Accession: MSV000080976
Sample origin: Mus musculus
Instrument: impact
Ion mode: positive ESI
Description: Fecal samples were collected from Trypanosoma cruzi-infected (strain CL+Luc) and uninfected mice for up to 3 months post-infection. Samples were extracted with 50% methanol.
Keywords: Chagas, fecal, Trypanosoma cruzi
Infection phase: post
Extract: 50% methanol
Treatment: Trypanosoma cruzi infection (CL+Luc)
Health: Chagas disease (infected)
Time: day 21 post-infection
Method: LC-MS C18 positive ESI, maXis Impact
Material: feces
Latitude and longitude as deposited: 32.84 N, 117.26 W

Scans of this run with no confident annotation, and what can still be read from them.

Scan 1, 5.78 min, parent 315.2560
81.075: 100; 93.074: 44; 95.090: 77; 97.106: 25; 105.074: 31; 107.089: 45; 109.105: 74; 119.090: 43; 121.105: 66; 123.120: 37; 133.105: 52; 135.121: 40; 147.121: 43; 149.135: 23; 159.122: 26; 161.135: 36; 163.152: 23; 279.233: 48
C18H35O4+; most likely C18H34O4 as [M+H]+. No structure assigned. Much of the strong signal is not assigned to this ion.

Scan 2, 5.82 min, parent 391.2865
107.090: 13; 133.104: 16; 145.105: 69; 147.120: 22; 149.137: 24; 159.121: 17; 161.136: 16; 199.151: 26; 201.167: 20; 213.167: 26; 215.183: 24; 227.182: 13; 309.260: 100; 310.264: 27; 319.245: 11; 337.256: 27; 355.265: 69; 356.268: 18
The ion is C24H39O4+. A better scan would help confirm this.

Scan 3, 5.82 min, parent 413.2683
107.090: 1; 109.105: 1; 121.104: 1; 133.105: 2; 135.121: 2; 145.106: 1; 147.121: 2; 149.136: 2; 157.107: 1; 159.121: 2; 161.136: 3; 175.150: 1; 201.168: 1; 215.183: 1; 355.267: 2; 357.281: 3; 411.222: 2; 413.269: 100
C24H38NaO4+; most likely C24H38O4 as [M+Na]+. No structure assigned.

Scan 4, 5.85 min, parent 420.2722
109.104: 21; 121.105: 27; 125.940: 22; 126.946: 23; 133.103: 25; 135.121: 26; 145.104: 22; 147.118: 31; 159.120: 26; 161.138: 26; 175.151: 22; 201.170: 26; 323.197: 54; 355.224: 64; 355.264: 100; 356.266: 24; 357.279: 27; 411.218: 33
Unassigned.

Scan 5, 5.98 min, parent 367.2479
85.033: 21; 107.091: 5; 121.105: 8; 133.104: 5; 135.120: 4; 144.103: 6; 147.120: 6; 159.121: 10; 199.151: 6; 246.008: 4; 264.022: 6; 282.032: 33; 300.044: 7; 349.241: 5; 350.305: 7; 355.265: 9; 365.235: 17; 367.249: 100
Ion formula probably C21H35O5+. A better scan would help confirm this.

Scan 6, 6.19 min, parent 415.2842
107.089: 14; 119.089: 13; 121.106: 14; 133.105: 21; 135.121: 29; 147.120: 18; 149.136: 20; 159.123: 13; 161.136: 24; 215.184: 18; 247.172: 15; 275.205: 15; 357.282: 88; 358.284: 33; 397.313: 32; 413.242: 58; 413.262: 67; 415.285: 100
The ion is C24H40NaO4+. A better scan would help confirm this. Much of the strong signal is not assigned to this ion.

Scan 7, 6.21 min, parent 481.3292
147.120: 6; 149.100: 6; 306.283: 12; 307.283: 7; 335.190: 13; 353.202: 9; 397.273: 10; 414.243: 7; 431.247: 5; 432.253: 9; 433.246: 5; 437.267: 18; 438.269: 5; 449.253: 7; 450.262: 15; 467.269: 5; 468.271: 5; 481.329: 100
Unknown.

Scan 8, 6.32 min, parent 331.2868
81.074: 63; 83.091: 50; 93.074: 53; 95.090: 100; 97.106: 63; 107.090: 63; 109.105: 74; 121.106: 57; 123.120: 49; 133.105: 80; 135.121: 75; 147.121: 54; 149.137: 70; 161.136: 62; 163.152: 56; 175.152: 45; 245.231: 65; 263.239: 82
C19H39O4+; most likely C19H38O4 as [M+H]+. No structure assigned. Much of the strong signal is not assigned to this ion.

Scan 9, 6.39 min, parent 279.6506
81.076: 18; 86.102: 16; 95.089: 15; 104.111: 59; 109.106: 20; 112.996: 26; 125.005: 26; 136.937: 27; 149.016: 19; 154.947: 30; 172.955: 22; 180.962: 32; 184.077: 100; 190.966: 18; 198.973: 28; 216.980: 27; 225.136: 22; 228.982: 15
Not annotated.

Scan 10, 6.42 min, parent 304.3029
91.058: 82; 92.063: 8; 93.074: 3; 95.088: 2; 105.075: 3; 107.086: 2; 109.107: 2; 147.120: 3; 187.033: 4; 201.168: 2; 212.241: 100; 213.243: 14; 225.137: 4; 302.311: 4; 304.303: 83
The ion is C21H38N+. A better scan would help confirm this. Much of the strong signal is not assigned to this ion.

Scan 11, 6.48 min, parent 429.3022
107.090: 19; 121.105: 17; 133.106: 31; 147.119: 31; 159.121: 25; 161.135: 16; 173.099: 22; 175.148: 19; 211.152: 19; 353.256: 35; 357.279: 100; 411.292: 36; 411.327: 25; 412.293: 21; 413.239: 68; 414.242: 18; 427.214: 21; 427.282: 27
Ion formula probably C27H41O4+. A better scan would help confirm this. Much of the strong signal is not assigned to this ion.

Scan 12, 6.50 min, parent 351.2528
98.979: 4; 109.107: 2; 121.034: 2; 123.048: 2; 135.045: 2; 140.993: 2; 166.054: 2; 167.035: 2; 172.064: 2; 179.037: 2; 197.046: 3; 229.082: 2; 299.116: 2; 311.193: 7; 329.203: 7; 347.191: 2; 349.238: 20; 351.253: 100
The ion is C19H36NaO4+. Another ion of the same compound would help confirm this.

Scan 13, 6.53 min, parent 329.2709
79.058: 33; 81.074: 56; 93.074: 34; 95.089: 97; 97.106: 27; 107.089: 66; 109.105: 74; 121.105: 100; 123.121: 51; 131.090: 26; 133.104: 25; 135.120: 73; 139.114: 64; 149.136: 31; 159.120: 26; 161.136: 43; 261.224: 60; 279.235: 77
C19H37O4+; most likely C19H36O4 as [M+H]+. No structure assigned. Much of the strong signal is not assigned to this ion.

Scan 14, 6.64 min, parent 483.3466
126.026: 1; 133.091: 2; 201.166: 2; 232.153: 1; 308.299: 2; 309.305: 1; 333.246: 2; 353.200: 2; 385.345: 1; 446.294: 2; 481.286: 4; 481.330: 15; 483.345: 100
Formula candidates: C26H47N2O6+, score 0.20.

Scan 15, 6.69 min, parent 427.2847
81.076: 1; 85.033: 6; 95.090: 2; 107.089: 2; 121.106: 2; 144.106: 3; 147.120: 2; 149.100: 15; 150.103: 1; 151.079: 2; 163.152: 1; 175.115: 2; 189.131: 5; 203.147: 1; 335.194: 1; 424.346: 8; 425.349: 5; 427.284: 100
Ion formula probably C25H40NaO4+. Another ion of the same compound would help confirm this.
